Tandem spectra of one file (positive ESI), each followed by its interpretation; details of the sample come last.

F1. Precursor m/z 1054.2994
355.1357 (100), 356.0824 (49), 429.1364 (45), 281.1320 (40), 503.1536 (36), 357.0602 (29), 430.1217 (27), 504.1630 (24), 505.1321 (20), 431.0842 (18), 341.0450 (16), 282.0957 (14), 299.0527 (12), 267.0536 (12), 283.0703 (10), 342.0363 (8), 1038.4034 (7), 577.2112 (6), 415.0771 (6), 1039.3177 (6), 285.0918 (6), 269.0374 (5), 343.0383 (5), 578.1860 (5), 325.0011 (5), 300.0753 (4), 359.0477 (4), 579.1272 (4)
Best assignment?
Reads as siloxane background ion. A better scan would help confirm this. Confidence 0.93. Elutes at 1504 s.

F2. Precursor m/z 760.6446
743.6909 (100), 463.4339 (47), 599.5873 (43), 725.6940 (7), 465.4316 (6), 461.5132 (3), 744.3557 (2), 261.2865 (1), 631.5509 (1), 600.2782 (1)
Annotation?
Ion formula C47H86NO6+; adduct and structure open. A better scan would help confirm this. Some main peaks are unassigned, so the spectrum may be mixed. Elutes at 1491 s.

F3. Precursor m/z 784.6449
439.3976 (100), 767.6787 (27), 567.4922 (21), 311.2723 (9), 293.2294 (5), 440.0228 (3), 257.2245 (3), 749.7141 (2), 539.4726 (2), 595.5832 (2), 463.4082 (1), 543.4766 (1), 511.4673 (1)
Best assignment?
Best ion formula, uncertain: C49H86NO6+. Elutes at 1498 s.

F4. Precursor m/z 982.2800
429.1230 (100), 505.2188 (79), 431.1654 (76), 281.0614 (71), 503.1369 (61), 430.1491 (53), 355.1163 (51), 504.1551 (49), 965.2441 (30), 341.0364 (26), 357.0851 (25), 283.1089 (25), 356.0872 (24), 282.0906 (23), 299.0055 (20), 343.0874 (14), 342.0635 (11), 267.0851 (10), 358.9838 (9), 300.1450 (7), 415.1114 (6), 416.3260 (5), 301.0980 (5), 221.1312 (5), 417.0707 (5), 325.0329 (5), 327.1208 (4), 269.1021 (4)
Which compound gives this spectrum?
Best ion formula, uncertain: C43H52NO25+. A better scan would help confirm this. Confidence 0.78. Elutes at 1479 s.
Peak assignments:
505.2188: C37H29O2+
504.1551: C17H30NO16+
503.1369: C31H21NO6+•
431.1654: C30H23O3+
430.1491: C22H24NO8+
429.1230: C15H25O14+
357.0851: C18H15NO7+•
355.1163: C20H19O6+
343.0874: C11H19O12+
341.0364: C10H13O13+
300.1450: C14H22NO6+
282.0906: C20H12NO+

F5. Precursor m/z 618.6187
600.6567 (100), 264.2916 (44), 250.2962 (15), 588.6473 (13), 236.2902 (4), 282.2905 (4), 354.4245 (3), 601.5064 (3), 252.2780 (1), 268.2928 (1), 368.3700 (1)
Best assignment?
Ion formula C41H80NO2+; adduct and structure open. A better scan would help confirm this. Some main peaks are unassigned, so the spectrum may be mixed. Elutes at 1504 s.

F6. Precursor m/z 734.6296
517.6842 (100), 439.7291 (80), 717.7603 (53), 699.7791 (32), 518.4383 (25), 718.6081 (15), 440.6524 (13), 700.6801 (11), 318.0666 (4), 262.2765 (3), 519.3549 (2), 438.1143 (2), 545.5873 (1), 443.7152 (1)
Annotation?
Ion formula C45H84NO6+; adduct and structure open. A better scan would help confirm this. Some main peaks are unassigned, so the spectrum may be mixed. Elutes at 1486 s.

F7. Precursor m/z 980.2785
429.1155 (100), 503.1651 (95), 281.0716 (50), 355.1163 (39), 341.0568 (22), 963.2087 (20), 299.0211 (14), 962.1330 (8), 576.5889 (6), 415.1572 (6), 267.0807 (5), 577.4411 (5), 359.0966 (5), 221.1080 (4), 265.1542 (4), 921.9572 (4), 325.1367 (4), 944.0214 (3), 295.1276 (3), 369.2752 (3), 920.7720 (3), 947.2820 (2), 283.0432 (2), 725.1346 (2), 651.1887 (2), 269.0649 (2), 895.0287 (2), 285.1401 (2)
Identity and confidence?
Reads as siloxane background ion. A better scan would help confirm this. Confidence 0.93. Elutes at 1489 s.

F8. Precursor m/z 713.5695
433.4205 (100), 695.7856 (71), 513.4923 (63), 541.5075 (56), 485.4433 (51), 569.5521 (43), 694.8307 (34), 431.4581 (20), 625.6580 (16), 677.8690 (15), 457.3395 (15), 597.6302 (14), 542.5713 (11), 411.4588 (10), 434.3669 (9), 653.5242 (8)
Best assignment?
Ion formula C43H78NaO6+; adduct and structure open. A better scan would help confirm this. Elutes at 1486 s.

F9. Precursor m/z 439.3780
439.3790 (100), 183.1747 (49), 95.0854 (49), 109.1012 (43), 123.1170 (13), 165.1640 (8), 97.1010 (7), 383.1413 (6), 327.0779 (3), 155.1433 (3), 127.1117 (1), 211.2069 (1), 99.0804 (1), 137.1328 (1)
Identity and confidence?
Best ion formula, uncertain: C27H51O4+. Likely class: Glycerolipids. Confidence 0.80. Elutes at 1492 s.
Peak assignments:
439.3790: precursor
183.1747: C12H23O+
165.1640: C12H21+
155.1433: C10H19O+
123.1170: C9H15+
109.1012: C8H13+
97.1010: C7H13+
95.0854: C7H11+

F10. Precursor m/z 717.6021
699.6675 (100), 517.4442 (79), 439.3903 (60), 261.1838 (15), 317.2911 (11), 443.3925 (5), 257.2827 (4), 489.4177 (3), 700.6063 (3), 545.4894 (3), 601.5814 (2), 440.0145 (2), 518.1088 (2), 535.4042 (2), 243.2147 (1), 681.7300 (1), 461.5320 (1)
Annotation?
Ion formula C45H81O6+; adduct and structure open. A better scan would help confirm this. Elutes at 1492 s.

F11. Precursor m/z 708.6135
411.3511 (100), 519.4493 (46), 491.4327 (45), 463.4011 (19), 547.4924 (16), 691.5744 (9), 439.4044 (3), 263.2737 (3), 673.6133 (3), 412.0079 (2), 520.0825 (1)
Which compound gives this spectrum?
Ion formula C43H82NO6+; adduct and structure open. Likely class: Glycerolipids. A better scan would help confirm this. Confidence 0.97. Elutes at 1483 s.
Peak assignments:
547.4924: C32H67O6+
491.4327: C28H59O6+
463.4011: C26H55O6+

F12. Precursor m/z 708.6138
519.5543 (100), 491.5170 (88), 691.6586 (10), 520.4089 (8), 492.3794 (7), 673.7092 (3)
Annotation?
Ion formula C43H82NO6+; adduct and structure open. A better scan would help confirm this. Elutes at 1474 s.

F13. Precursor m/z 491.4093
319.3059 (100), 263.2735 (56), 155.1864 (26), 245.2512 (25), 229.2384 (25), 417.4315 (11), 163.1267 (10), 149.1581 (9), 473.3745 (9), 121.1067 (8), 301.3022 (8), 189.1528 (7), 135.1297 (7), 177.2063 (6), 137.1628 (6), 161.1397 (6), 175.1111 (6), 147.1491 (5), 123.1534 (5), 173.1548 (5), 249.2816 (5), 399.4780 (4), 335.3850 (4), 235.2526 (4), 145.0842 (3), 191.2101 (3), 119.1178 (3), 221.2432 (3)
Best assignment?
Best ion formula, uncertain: C31H55O4+. A better scan would help confirm this. Elutes at 1477 s.

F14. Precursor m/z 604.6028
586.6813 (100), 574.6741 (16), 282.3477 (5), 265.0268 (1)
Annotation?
Ion formula C40H78NO2+; adduct and structure open. A better scan would help confirm this. Some main peaks are unassigned, so the spectrum may be mixed. Elutes at 1470 s.

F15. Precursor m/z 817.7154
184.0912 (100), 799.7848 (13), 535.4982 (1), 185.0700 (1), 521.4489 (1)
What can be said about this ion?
Best ion formula, uncertain: C47H98N2O6P+. Some main peaks are unassigned, so the spectrum may be mixed. Elutes at 1471 s.

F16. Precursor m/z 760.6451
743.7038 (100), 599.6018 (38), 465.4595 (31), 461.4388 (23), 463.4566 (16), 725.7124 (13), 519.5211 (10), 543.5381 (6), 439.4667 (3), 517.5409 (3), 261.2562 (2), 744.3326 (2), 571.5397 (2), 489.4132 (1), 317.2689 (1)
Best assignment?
Ion formula C47H86NO6+; adduct and structure open. A better scan would help confirm this. Some main peaks are unassigned, so the spectrum may be mixed. Elutes at 1500 s.

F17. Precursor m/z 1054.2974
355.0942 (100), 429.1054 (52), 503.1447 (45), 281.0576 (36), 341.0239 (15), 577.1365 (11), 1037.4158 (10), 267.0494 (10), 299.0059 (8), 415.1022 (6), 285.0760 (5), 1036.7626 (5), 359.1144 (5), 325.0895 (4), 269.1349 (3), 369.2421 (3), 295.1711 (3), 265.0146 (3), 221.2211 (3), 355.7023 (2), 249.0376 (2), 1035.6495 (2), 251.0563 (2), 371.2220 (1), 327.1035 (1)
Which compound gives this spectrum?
Reads as siloxane background ion. A better scan would help confirm this. Confidence 0.93. Elutes at 1506 s.

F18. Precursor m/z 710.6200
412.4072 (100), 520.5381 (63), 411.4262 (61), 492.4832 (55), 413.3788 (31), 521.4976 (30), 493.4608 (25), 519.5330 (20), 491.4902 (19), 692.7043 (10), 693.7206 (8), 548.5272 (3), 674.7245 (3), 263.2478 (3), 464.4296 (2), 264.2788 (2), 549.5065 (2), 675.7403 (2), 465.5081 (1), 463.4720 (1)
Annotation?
Best ion formula, uncertain: C43H82NO6+. The selected precursor is its M+2 isotope peak. Elutes at 1477 s.

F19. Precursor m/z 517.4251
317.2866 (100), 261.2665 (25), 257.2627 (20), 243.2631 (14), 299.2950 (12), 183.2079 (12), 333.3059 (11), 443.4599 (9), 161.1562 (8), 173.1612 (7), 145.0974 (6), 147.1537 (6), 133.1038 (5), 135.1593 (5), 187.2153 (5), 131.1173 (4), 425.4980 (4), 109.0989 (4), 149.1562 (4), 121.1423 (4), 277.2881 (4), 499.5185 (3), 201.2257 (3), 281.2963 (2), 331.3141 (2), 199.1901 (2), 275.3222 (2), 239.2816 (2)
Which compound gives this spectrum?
Ion formula C33H57O4+; adduct and structure open. A better scan would help confirm this. Elutes at 1488 s.

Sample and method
Sample origin: Homo sapiens
Acquired on: LTQ Velos ETD
Method: LC-MS/MS lipidomics, positive mode
Material: blood plasma
Project: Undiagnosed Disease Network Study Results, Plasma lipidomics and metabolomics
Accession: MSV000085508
